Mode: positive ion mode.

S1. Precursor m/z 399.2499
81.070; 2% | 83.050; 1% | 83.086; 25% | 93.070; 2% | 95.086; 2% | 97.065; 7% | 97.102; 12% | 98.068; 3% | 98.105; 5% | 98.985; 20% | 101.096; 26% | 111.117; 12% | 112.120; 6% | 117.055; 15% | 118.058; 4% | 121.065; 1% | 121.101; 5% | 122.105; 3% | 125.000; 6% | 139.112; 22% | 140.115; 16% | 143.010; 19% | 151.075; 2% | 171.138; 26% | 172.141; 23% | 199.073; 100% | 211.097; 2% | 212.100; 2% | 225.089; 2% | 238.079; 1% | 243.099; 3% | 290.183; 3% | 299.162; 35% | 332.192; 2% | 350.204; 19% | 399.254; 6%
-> Likely Tri(butoxyethyl)phosphate, CCCCOCCOP(=O)(OCCOCCCC)OCCOCCCC (C18H39O7P, [M+H]+). Class: Organic phosphoric acids and derivatives. RT 621 s.
Candidates for C18H39O7P [M+H]+, with the chance of each: Tri(butoxyethyl)phosphate, CCCCOCCOP(=O)(OCCOCCCC)OCCOCCCC, p=78%; tris[2-(2-methylpropoxy)ethyl] phosphate, CC(C)COCCOP(=O)(OCCOCC(C)C)OCCOCC(C)C, p=5%; tris[1-(2-methylpropoxy)ethyl] phosphate, CC(C)COC(C)OP(=O)(OC(C)OCC(C)C)OC(C)OCC(C)C, p=3%; none of these, p=14%
Assigned peaks: 83.086 C6H11+; 97.065 C6H9O+; 97.102 C7H13+; 98.985 H4O4P+; 101.096 C6H13O+ (*CCOCCCC); 111.117 C8H15+; 117.055 C5H9O3+; 121.101 C9H13+; 125.000 C2H6O4P+; 139.112 C9H15O+; 143.010 C2H8O5P+; 171.138 C10H19O2+; 199.073 C6H16O5P+; 299.162 C12H28O6P+ (*OP(=O)(OCCOCCCC)OCCOCCCC); 399.254 C18H40O7P+ (precursor)

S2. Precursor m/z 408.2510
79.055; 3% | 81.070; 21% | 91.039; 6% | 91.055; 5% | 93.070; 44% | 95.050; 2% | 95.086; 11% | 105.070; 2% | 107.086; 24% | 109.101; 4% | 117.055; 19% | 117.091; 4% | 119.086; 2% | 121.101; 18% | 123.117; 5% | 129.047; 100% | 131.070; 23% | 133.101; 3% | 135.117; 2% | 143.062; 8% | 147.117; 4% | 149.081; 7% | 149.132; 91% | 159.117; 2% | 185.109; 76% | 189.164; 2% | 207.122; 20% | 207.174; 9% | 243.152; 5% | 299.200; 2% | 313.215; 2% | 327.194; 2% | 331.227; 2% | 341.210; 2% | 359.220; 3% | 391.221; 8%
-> Fragments with one fitting formula: 149.132 C11H17+, 149.081 C6H13O4+, 131.070 C6H11O3+, 121.101 C9H13+, 117.055 C5H9O3+, 107.086 C8H11+, 95.086 C7H11+, 93.070 C7H9+, 91.039 C3H7O3+. Formula candidates: C19H39NO6P+ 0.11. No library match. RT 639 s.

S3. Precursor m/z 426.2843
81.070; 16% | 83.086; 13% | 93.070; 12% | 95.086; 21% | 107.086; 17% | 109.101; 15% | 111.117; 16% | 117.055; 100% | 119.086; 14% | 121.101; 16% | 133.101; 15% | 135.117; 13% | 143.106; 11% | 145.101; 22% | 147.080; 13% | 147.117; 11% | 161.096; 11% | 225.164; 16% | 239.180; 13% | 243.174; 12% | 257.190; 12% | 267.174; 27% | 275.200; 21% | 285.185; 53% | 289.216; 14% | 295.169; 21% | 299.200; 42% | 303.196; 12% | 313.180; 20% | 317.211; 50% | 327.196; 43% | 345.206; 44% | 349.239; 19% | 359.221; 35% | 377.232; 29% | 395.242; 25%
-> Likely formula C23H36O6 ([M+NH4]+, ion C23H40NO6+). RT 639 s.
Assigned peaks: 81.070 C6H9+; 83.086 C6H11+; 93.070 C7H9+; 95.086 C7H11+; 107.086 C8H11+; 109.101 C8H13+; 111.117 C8H15+; 117.055 C5H9O3+; 119.086 C9H11+; 121.101 C9H13+; 133.101 C10H13+; 135.117 C10H15+; 143.106 C8H15O2+; 145.101 C11H13+; 147.080 C10H11O+; 147.117 C11H15+; 161.096 C11H13O+; 225.164 C17H21+; 275.200 C18H27O2+; 289.216 C19H29O2+; 295.169 C20H23O2+; 299.200 C20H27O2+; 313.180 C20H25O3+; 317.211 C20H29O3+; 327.196 C21H27O3+; 345.206 C21H29O4+; 359.221 C22H31O4+; 377.232 C22H33O5+; 395.242 C22H35O6+

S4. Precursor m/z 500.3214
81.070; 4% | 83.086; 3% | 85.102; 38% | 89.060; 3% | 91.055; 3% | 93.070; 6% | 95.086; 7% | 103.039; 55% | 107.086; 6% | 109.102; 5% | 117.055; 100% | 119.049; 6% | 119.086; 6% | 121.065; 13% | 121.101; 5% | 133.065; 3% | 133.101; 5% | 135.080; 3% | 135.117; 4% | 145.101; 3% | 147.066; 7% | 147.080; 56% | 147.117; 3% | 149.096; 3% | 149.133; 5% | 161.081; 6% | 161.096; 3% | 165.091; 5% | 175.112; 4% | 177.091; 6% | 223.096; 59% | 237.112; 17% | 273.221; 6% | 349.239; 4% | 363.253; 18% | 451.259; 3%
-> Likely formula C26H42O8 ([M+NH4]+, ion C26H46NO8+). RT 633 s.
Assigned peaks: 81.070 C6H9+; 85.102 C6H13+; 93.070 C7H9+; 95.086 C7H11+; 103.039 C4H7O3+; 107.086 C8H11+; 109.102 C8H13+; 117.055 C5H9O3+; 119.049 C8H7O+; 119.086 C9H11+; 121.065 C8H9O+; 121.101 C9H13+; 133.101 C10H13+; 147.066 C6H11O4+; 147.080 C10H11O+; 149.133 C11H17+; 161.081 C7H13O4+; 165.091 C10H13O2+; 175.112 C12H15O+; 177.091 C11H13O2+; 223.096 C12H15O4+; 237.112 C13H17O4+; 273.221 C19H29O+; 363.253 C22H35O4+

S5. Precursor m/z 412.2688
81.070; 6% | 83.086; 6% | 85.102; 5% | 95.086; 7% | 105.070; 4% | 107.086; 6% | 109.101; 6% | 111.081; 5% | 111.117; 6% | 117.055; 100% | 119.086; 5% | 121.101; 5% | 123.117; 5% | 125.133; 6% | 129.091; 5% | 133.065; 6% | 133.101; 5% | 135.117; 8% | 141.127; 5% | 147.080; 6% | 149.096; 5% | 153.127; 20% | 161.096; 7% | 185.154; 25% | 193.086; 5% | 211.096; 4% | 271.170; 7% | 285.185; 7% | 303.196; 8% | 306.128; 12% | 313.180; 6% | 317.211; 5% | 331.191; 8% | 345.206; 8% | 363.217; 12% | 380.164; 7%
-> Likely formula C22H34O6 ([M+NH4]+, ion C22H38NO6+). RT 626 s.
Assigned peaks: 81.070 C6H9+; 83.086 C6H11+; 85.102 C6H13+; 95.086 C7H11+; 105.070 C8H9+; 107.086 C8H11+; 109.101 C8H13+; 111.081 C7H11O+; 111.117 C8H15+; 117.055 C5H9O3+; 119.086 C9H11+; 121.101 C9H13+; 123.117 C9H15+; 125.133 C9H17+; 129.091 C7H13O2+; 133.065 C9H9O+; 133.101 C10H13+; 135.117 C10H15+; 141.127 C9H17O+; 147.080 C10H11O+; 149.096 C10H13O+; 153.127 C10H17O+; 161.096 C11H13O+; 185.154 C11H21O2+; 193.086 C11H13O3+; 211.096 C11H15O4+; 285.185 C19H25O2+; 303.196 C19H27O3+; 313.180 C20H25O3+; 317.211 C20H29O3+; 331.191 C20H27O4+; 345.206 C21H29O4+; 363.217 C21H31O5+

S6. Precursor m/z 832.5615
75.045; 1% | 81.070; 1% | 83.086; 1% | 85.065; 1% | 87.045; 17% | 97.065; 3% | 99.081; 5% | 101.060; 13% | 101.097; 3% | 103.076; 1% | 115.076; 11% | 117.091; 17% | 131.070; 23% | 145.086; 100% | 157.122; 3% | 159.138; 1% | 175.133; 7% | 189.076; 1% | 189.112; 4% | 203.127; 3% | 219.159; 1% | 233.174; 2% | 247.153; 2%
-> Best ion formula, uncertain: C40H82NO16+. RT 635 s.
Assigned peaks: 87.045 C4H7O2+; 99.081 C6H11O+; 101.060 C5H9O2+; 115.076 C6H11O2+; 117.091 C6H13O2+; 131.070 C6H11O3+; 145.086 C7H13O3+; 175.133 C9H19O3+

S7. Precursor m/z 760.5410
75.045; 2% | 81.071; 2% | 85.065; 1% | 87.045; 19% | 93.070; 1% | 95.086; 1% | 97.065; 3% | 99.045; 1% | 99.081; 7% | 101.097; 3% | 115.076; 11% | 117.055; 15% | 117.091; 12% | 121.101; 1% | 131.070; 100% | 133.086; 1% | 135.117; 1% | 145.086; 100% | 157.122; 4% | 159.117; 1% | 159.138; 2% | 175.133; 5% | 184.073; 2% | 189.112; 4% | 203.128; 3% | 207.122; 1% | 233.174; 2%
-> Likely formula C37H74O14 ([M+NH4]+, ion C37H78NO14+). RT 628 s.
Assigned peaks: 87.045 C4H7O2+; 99.081 C6H11O+; 115.076 C6H11O2+; 117.055 C5H9O3+; 117.091 C6H13O2+; 131.070 C6H11O3+; 145.086 C7H13O3+; 157.122 C9H17O2+; 175.133 C9H19O3+; 189.112 C9H17O4+

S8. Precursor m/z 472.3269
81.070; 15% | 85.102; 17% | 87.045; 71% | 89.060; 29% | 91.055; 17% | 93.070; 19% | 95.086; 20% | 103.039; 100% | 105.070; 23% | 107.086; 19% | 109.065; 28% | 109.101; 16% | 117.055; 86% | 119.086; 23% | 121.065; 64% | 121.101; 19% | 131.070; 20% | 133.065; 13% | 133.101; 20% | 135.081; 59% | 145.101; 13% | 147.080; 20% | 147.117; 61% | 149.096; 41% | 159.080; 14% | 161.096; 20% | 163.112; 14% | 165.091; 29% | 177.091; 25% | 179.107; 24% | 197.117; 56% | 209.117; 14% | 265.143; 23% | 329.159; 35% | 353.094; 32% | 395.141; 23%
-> [M+NH4]+ of C25H42O7; a weak lead is CCCCCCCCCc1ccc(OCCOCCOCCOCCOCC(=O)O)cc1 or something close to it. RT 637 s.
Candidates for C25H42O7 [M+NH4]+, with the chance of each: CCCCCCCCCc1ccc(OCCOCCOCCOCCOCC(=O)O)cc1, p=21%; CCC(C)CCC(CC)c1ccc(OCCOCCOCCOCCOCC(=O)O)cc1, p=9%; CCCCCCC(C)(C)c1ccc(OCCOCCOCCOCCOCC(=O)O)cc1 (in silico), p=5%; none of these, p=65%
Assigned peaks: 81.070 C6H9+; 85.102 C6H13+; 87.045 C4H7O2+; 91.055 C7H7+; 93.070 C7H9+; 95.086 C7H11+; 103.039 C4H7O3+; 105.070 C8H9+; 107.086 C8H11+; 109.065 C7H9O+; 109.101 C8H13+; 117.055 C5H9O3+; 119.086 C9H11+; 121.065 C8H9O+; 121.101 C9H13+; 131.070 C6H11O3+; 133.065 C9H9O+; 133.101 C10H13+; 135.081 C9H11O+; 145.101 C11H13+; 147.080 C10H11O+; 147.117 C11H15+; 149.096 C10H13O+; 159.080 C11H11O+; 161.096 C11H13O+; 163.112 C11H15O+; 165.091 C10H13O2+; 177.091 C11H13O2+; 179.107 C11H15O2+; 197.117 C11H17O3+; 209.117 C12H17O3+; 329.159 C16H25O7+

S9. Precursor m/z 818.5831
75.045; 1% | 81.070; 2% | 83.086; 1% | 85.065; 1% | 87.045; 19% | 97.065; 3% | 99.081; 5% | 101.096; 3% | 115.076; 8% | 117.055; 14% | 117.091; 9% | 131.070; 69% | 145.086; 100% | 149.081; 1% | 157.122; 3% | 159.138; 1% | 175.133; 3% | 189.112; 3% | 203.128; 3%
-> Fragments with one fitting formula: 145.086 C7H13O3+, 131.070 C6H11O3+, 117.091 C6H13O2+, 117.055 C5H9O3+, 115.076 C6H11O2+, 99.081 C6H11O+, 87.045 C4H7O2+. No formula scored well. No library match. RT 631 s.

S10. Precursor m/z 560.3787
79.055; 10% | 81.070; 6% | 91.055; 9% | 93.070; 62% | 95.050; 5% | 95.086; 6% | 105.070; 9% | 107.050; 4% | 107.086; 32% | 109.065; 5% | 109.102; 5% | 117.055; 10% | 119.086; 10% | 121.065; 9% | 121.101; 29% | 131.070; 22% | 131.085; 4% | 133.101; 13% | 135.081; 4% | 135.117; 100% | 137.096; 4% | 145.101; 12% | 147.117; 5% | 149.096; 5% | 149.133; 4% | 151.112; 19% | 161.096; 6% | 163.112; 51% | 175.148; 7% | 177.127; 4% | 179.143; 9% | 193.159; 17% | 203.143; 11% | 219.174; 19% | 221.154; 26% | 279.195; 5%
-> Best ion formula, uncertain: C29H54NO9+. RT 629 s.
Assigned peaks: 79.055 C6H7+; 81.070 C6H9+; 91.055 C7H7+; 93.070 C7H9+; 95.050 C6H7O+; 95.086 C7H11+; 105.070 C8H9+; 107.086 C8H11+; 109.065 C7H9O+; 109.102 C8H13+; 117.055 C5H9O3+; 119.086 C9H11+; 121.065 C8H9O+; 121.101 C9H13+; 131.070 C6H11O3+; 133.101 C10H13+; 135.117 C10H15+; 145.101 C11H13+; 147.117 C11H15+; 149.096 C10H13O+; 149.133 C11H17+; 151.112 C10H15O+; 161.096 C11H13O+; 163.112 C11H15O+; 175.148 C13H19+; 179.143 C12H19O+; 193.159 C13H21O+; 203.143 C14H19O+; 219.174 C15H23O+; 221.154 C14H21O2+; 279.195 C17H27O3+

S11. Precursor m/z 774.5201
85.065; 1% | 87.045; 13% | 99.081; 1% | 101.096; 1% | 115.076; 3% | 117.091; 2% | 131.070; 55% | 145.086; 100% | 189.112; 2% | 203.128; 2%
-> Likely formula C37H72O15 ([M+NH4]+, ion C37H76NO15+). RT 636 s.
Assigned peaks: 87.045 C4H7O2+; 131.070 C6H11O3+; 145.086 C7H13O3+

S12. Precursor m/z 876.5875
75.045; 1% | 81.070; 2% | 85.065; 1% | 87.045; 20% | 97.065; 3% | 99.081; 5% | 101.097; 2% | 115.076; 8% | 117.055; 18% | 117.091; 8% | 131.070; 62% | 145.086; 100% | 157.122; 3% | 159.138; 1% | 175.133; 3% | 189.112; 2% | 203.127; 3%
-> Fragments with one fitting formula: 145.086 C7H13O3+, 131.070 C6H11O3+, 117.091 C6H13O2+, 117.055 C5H9O3+, 115.076 C6H11O2+, 99.081 C6H11O+, 87.045 C4H7O2+. No formula scored well. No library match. RT 639 s.

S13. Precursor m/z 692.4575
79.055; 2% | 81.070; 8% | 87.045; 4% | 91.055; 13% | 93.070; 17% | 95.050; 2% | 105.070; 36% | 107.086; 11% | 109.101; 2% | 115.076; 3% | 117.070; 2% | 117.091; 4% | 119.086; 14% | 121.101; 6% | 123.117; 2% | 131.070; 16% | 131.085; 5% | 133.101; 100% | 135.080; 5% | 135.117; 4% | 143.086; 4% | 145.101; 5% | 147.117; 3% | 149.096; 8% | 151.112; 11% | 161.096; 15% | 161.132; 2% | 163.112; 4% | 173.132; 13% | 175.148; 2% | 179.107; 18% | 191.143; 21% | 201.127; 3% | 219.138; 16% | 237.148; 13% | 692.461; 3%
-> Best ion formula, uncertain: C35H66NO12+. RT 621 s.
Assigned peaks: 81.070 C6H9+; 91.055 C7H7+; 93.070 C7H9+; 105.070 C8H9+; 107.086 C8H11+; 117.091 C6H13O2+; 119.086 C9H11+; 121.101 C9H13+; 131.070 C6H11O3+; 131.085 C10H11+; 133.101 C10H13+; 135.080 C9H11O+; 135.117 C10H15+; 145.101 C11H13+; 149.096 C10H13O+; 151.112 C10H15O+; 161.096 C11H13O+; 173.132 C13H17+; 179.107 C11H15O2+; 191.143 C13H19O+; 219.138 C14H19O2+; 237.148 C14H21O3+; 692.461 C35H66NO12+ (precursor)

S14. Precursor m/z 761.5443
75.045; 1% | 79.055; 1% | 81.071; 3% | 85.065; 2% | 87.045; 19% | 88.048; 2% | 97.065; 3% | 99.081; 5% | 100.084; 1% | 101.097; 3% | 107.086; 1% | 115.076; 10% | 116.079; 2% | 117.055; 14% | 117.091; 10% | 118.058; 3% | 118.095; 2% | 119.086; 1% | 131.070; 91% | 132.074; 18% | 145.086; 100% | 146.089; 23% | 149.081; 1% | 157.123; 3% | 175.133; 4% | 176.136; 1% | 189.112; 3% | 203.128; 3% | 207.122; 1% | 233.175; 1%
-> Likely formula C37H74O14 ([M+NH4]+, ion C37H78NO14+). The selected precursor is its M+1 isotope peak. RT 623 s.

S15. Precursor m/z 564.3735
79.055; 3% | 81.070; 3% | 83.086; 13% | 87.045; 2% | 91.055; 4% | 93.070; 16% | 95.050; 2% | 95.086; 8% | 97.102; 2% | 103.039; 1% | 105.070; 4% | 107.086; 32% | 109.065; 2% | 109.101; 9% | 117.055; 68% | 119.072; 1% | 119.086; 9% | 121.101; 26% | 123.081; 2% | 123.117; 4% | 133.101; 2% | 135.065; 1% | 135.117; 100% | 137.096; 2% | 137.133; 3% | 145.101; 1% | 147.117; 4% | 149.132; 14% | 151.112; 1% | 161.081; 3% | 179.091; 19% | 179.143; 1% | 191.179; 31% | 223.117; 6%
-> Likely formula C28H50O10 ([M+NH4]+, ion C28H54NO10+). RT 635 s.
Assigned peaks: 83.086 C6H11+; 91.055 C7H7+; 93.070 C7H9+; 95.086 C7H11+; 107.086 C8H11+; 109.101 C8H13+; 117.055 C5H9O3+; 119.086 C9H11+; 121.101 C9H13+; 135.117 C10H15+; 147.117 C11H15+; 149.132 C11H17+; 179.091 C7H15O5+; 191.179 C14H23+; 223.117 C9H19O6+

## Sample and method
Source given for the study: environmental samples
Acquired on: Q Exactive
Study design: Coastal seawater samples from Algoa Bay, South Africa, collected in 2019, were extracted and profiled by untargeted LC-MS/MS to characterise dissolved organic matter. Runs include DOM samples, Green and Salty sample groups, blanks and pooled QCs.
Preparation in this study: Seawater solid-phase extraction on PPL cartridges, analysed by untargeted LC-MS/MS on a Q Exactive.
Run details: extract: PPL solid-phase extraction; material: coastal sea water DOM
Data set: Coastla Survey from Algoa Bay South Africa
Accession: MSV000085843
